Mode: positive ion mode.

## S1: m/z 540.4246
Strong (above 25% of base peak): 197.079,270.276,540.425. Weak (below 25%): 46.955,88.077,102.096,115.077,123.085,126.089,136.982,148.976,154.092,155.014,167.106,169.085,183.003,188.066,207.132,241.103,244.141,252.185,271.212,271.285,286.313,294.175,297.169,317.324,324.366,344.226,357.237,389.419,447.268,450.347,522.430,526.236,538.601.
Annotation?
Tentative composition C31H58NO6+. A better scan would help confirm this. Much of the strong signal is not assigned to this ion. Retention time: 8.1 min.

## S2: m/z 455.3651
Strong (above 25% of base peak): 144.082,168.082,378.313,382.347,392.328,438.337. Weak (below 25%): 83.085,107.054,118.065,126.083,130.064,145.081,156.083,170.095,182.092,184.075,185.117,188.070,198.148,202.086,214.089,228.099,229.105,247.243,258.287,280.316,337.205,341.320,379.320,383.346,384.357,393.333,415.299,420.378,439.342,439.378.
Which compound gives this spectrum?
Tentative composition C29H47N2O2+. A better scan would help confirm this. Retention time: 8.1 min.

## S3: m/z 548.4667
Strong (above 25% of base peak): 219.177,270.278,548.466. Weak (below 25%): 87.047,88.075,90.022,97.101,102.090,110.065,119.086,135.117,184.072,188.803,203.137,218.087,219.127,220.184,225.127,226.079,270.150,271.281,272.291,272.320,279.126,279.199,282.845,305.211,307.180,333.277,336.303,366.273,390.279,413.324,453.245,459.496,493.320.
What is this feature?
Small ions: 135.117 C10H15+, 119.086 C9H11+, 97.101 C7H13+, 88.075 C4H10NO+. Formula: undetermined. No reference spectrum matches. Retention time: 8.2 min.

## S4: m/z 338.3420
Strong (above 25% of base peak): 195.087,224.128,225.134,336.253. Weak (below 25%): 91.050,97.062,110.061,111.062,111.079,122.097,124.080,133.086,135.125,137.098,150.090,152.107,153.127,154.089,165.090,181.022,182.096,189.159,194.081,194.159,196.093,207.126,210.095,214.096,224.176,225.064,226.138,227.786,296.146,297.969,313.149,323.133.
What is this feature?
Small ions: 122.097 C8H12N+, 110.061 C6H8NO+. Formula: undetermined. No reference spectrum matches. Retention time: 8.4 min.

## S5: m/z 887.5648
Strong (above 25% of base peak): 262.046,283.023 [C8H12O9P+],627.533 [C41H71O4+],628.535,629.543. Weak (below 25%): 58.006,129.094,155.014,203.181 [C15H23+],210.152,213.166,222.892,249.258 [C18H33+],258.980,269.223,305.983,313.272,339.178,341.305 [C21H41O3+],342.305,361.261,364.298 [C23H40O3+•],378.329 [C28H42+•],453.356,519.129,524.270,536.238 [C24H41O11P+•],556.266,557.391,558.550,560.229,621.214,630.575 [C45H74O+•],631.555 [C37H75O7+],884.508,887.554.
Best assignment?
Likely the lipid PI 38:4 (C47H83O13P, [M+H]+). (p = 0.74). Retention time: 8.4 min.

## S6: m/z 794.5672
Strong (above 25% of base peak): 184.074,185.075,341.305 [C21H41O3+],421.332 [C26H45O4+],535.440,618.516,635.522,653.549,654.555. Weak (below 25%): 133.100,148.068,148.988,164.121,257.205,264.269 [C18H34N+],282.274,286.279,286.306,313.280,359.255,435.272,439.315,443.314,458.080,465.842,495.416 [C27H60O5P+],504.162,519.462,600.513,605.557 [C42H71NO+•],606.551,617.517 [C39H69O5+],636.523,648.362,658.446 [C35H65NO8P+],758.523 [C45H75O7P+•].
Best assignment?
Tentative composition C45H81NO8P+. (p = 0.68). Retention time: 8.5 min.

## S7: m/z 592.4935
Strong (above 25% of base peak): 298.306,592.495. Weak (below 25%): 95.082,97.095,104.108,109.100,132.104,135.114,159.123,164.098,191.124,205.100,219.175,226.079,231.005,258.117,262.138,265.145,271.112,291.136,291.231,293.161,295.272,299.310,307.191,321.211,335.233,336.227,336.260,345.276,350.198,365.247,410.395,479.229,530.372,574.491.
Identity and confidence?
Tentative composition C36H66NO5+. A better scan would help confirm this. Retention time: 8.9 min.

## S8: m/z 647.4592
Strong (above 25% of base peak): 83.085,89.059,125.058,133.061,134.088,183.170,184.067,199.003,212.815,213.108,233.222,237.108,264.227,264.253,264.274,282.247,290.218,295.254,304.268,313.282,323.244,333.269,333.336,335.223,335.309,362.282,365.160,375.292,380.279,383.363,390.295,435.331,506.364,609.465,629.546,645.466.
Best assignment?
Tentative composition C42H64O3P+. The call may need more than this one scan. Retention time: 8.9 min.

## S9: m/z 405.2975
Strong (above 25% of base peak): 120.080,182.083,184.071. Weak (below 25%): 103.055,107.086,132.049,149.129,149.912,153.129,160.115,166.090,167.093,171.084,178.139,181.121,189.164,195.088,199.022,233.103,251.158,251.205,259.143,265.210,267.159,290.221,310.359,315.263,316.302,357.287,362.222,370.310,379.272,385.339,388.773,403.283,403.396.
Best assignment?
Small ions: 107.086 C8H11+, 103.055 C8H7+. Formula: undetermined. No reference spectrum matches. Retention time: 9.0 min.

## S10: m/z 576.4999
Strong (above 25% of base peak): 219.175 [C15H23O+],298.311 [C19H40NO+],576.503 [C36H66NO4+ precursor]. Weak (below 25%): 86.098,87.049,88.076 [C4H10NO+],88.096,119.081,125.074,131.060,155.094,157.013,184.072,194.206,198.143,199.227,220.177,221.181,241.243,243.130,279.160 [C16H23O4+],290.106,298.873,299.313,301.138,305.215,316.320,367.214,367.302,369.343,390.260,397.099,425.688,517.324,531.462,574.437.
Identity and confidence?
Tentative composition C36H66NO4+. A better scan would help confirm this. (p = 0.89). Retention time: 9.0 min.

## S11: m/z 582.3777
Strong (above 25% of base peak): 155.011 [C3H8O5P+],397.368 [C25H49O3+],398.369. Weak (below 25%): 88.040 [C3H6NO2+],95.088,96.087,104.110,111.116 [C8H15+],116.074,137.131,155.106 [C9H15O2+],173.024,174.032 [C6H9NO3P+],184.075,186.077 [C8H12NO4+],223.138,229.129,234.218,255.248,277.254 [C19H33O+],283.257,285.249,289.189,291.217 [C15H31O5+],298.179 [C12H29NO5P+],301.220,311.302,325.225 [C18H31NO4+•],335.199 [C16H32O5P+],339.201,399.384 [C25H51O3+],410.361,421.265,488.533,537.390,580.432.
What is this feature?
Tentatively the lipid LPS 22:0 (C28H56NO9P, [M+H]+). (p = 0.54). Retention time: 9.0 min.

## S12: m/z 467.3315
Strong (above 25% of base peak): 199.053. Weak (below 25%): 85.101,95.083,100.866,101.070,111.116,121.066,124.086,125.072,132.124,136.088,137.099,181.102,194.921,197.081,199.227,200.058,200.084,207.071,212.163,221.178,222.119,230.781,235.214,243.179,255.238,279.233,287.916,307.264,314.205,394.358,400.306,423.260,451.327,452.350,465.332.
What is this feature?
Small ions: 125.072 C6H9N2O+, 124.086 C6H10N3+, 111.116 C8H15+, 85.101 C6H13+. Formula: undetermined. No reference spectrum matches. Retention time: 9.0 min.

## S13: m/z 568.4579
Strong (above 25% of base peak): 298.311 [C19H40NO+],568.458 [C33H62NO6+ precursor]. Weak (below 25%): 87.046,88.074,96.091,101.066,109.066,113.081,115.073,132.102,152.083,169.086 [C9H13O3+],170.103,172.888,192.981,197.081 [C10H13O4+],210.796,246.992,252.266,264.267,266.280,268.203,270.283,280.114,286.316,297.171 [C16H25O5+],298.364,299.311,313.213,316.321,317.250,317.320,466.422,520.587,551.401,562.609.
Best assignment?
Tentative composition C33H62NO6+. (p = 0.79). Retention time: 9.1 min.

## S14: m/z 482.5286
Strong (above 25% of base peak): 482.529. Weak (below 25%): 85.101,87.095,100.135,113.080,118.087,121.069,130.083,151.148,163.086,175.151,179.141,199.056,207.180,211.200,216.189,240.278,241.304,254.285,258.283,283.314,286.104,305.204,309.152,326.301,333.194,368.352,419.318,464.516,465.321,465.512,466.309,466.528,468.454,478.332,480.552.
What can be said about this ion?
Tentative composition C32H68NO+. A better scan would help confirm this. Retention time: 9.3 min.

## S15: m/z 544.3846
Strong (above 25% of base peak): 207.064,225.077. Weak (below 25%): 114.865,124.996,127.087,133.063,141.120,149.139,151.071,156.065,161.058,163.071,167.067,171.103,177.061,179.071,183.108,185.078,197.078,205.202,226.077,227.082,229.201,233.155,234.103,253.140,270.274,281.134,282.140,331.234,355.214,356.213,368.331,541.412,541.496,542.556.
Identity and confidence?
Small ions: 171.103 C9H15O3+, 127.087 C6H11N2O+. Formula: undetermined. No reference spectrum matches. Retention time: 9.6 min.

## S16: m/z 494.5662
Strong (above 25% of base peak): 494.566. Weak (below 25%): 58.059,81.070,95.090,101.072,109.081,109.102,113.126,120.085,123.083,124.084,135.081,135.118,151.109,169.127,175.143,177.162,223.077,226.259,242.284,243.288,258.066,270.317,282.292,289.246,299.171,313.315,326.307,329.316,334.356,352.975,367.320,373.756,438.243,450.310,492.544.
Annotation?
Tentative composition C34H72N+. Retention time: 9.8 min.

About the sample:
Source given for the study: Homo sapiens
Instrument: maXis
Food sample: FF6
Material: fermented food
Title: CF Sputum vs. Food
MassIVE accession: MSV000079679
